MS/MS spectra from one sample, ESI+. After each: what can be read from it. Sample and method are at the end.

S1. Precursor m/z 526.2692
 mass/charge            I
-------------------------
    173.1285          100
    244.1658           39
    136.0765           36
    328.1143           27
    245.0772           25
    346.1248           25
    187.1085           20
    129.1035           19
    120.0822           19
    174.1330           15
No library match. No confident formula. Elutes at 2.8 min.

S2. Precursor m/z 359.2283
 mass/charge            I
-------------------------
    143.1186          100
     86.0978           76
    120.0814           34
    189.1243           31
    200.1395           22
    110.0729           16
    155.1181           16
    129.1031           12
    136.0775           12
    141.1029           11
Ion formula probably C16H31N4O5+. A better scan would help confirm this. Estimated probability 0.73. Elutes at 2.9 min.
Annotated peaks: 86.0978 C5H12N+ | 141.1029 C7H13N2O+ | 143.1186 C7H15N2O+ | 155.1181 C8H15N2O+ | 189.1243 C8H17N2O3+ | 200.1395 C9H18N3O2+

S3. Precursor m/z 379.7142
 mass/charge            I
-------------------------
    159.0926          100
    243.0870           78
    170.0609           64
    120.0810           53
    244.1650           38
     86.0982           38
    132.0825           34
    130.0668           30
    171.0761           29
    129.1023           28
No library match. No confident formula. Low-mass fragments fit 159.0926 C10H11N2+. Commonly read as 159.0926 (tryptophan immonium), though other structures fit. Elutes at 2.8 min.

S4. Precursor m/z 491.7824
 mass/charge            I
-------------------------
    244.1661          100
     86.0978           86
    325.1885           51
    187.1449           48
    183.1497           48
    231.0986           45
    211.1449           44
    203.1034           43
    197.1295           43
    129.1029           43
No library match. No confident formula. Elutes at 2.8 min.

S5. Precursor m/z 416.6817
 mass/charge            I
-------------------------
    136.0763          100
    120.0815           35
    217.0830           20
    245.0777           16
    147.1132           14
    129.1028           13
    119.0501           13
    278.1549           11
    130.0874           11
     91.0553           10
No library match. No confident formula. Low-mass fragments fit 147.1132 C6H15N2O2+, 130.0874 C6H12NO2+, 91.0553 C7H7+. Elutes at 2.8 min.

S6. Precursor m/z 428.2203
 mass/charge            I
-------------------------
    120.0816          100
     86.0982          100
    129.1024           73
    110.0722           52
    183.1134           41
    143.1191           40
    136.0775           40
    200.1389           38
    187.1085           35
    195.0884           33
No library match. No confident formula. Low-mass fragments fit 143.1191 C7H15N2O+. Elutes at 2.8 min.

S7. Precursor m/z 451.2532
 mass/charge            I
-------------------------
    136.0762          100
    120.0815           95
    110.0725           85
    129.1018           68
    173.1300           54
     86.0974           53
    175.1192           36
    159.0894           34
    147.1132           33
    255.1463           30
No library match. No confident formula. Low-mass fragments fit 147.1132 C6H15N2O2+, 86.0974 C5H12N+. Commonly read as 86.0974 (leucine or isoleucine immonium), though other structures fit. Elutes at 2.8 min.

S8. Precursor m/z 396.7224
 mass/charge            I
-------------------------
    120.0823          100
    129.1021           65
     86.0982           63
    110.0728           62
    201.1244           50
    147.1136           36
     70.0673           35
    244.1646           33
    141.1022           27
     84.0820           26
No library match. No confident formula. Low-mass fragments fit 147.1136 C6H15N2O2+. Elutes at 2.9 min.

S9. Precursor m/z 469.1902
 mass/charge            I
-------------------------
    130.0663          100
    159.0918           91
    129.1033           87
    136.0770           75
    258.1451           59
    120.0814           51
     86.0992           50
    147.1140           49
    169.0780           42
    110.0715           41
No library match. No confident formula. Low-mass fragments fit 159.0918 C10H11N2+, 147.1140 C6H15N2O2+, 130.0663 C9H8N+, 110.0715 C5H8N3+. Commonly read as 159.0918 (tryptophan immonium), 130.0663 (indole methylene), 110.0715 (histidine immonium), though other structures fit. Elutes at 2.8 min.

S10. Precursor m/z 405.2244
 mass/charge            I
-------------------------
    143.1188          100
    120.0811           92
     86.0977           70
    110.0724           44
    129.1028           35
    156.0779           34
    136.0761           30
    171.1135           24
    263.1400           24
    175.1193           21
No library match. No confident formula. Low-mass fragments fit 143.1188 C7H15N2O+. Elutes at 2.8 min.

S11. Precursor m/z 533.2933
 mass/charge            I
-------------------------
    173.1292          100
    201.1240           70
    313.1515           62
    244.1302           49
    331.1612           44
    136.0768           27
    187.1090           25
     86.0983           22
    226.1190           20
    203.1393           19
Likely formula C22H40N6O9 ([M+H]+, ion C22H41N6O9+). Estimated probability 0.74. Elutes at 2.8 min.
Annotated peaks: 173.1292 C8H17N2O2+ | 187.1090 C8H15N2O3+ | 201.1240 C9H17N2O3+ | 203.1393 C9H19N2O3+ | 226.1190 C10H16N3O3+ | 244.1302 C10H18N3O4+

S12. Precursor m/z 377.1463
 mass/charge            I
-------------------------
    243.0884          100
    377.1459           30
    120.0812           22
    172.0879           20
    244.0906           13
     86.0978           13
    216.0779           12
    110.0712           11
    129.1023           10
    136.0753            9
Likely Riboflavin, Cc1cc2nc3c(=O)[nH]c(=O)nc-3n(CC(O)C(O)C(O)CO)c2cc1C (C17H20N4O6, [M+H]+). Estimated probability 0.86. Elutes at 2.8 min.
Annotated peaks: 86.0978 C5H12N+ | 110.0712 C5H8N3+ | 172.0879 C10H10N3+ | 216.0779 C11H10N3O2+ | 377.1459 C17H21N4O6+ precursor
Possible structures for C17H20N4O6 [M+H]+ (probability): Riboflavin, Cc1cc2nc3c(=O)[nH]c(=O)nc-3n(CC(O)C(O)C(O)CO)c2cc1C: 0.86 | not listed: 0.14

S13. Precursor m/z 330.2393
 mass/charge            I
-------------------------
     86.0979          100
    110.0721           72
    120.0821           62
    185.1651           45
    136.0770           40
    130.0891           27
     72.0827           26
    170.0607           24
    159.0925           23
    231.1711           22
Likely formula C16H31N3O4 ([M+H]+, ion C16H32N3O4+). Estimated probability 0.90. Elutes at 2.8 min.
Annotated peaks: 86.0979 C5H12N+ | 110.0721 C5H8N3+ | 159.0925 C10H11N2+ | 170.0607 C11H8NO+ | 185.1651 C10H21N2O+ | 231.1711 C11H23N2O3+ (C5H9NO lost)

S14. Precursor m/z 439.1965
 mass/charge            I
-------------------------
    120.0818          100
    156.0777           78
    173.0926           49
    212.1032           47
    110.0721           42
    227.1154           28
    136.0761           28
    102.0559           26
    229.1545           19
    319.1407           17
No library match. No confident formula. Low-mass fragments fit 173.0926 C7H13N2O3+, 156.0777 C6H10N3O2+, 102.0559 C4H8NO2+. Elutes at 2.8 min.

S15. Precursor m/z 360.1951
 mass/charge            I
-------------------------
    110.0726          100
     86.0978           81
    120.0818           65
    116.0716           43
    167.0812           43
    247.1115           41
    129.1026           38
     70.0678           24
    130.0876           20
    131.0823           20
Likely formula C16H29N3O4S ([M+H]+, ion C16H30N3O4S+). A better scan would help confirm this. Estimated probability 0.75. Elutes at 2.8 min.
Annotated peaks: 86.0978 C5H12N+ | 110.0726 C5H8N3+ | 116.0716 C5H10NO2+ | 130.0876 C6H12NO2+ | 131.0823 C5H11N2O2+ | 247.1115 C10H19N2O3S+
Possible structures for C16H29N3O4S [M+H]+ (probability): Met-Pro-Ile, CCC(C)C(NC(=O)C1CCCN1C(=O)C(N)CCSC)C(=O)O: 0.19 | Met-Pro-Leu, CSCCC(N)C(=O)N1CCCC1C(=O)NC(CC(C)C)C(=O)O: 0.15 | not listed: 0.66

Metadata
Sample origin: Mus musculus
Mass spectrometer: impact
Sample: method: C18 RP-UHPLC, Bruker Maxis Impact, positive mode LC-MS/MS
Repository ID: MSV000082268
